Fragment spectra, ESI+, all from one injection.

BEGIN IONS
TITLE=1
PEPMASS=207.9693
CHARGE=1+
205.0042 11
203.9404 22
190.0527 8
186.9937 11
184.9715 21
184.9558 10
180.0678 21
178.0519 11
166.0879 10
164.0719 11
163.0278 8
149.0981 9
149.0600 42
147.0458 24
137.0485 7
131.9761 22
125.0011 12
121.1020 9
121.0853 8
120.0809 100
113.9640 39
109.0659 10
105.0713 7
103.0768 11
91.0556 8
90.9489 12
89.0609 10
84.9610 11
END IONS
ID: Likely inorganic or metal-containing ion. This scan alone may not settle the call. RT = 0.6 min

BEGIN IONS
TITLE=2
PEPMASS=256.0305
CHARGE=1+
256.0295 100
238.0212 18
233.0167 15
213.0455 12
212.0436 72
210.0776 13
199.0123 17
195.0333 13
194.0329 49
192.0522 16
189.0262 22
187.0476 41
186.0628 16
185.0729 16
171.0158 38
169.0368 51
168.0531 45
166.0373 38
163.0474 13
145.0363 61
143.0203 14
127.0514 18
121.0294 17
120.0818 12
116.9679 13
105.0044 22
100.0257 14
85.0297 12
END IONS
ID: Losses from the precursor: H2O to 238.0212. By mass alone: 120.0818 C8H10N+. Often a marker: 120.0818 (phenylalanine immonium); isomers are possible. No confident formula. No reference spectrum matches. RT = 0.6 min

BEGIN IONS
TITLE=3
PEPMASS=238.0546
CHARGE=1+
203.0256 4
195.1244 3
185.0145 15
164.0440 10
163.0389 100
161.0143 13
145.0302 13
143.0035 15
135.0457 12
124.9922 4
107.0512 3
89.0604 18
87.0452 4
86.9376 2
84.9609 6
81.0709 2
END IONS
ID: Reads as calcium adduct ion (CaC7H18O4S+). RT = 0.9 min

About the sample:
Sample origin: Zea mays
Acquired on: Q-Exactive
This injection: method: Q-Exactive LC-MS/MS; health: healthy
Dataset: 3D-Maize I
Repository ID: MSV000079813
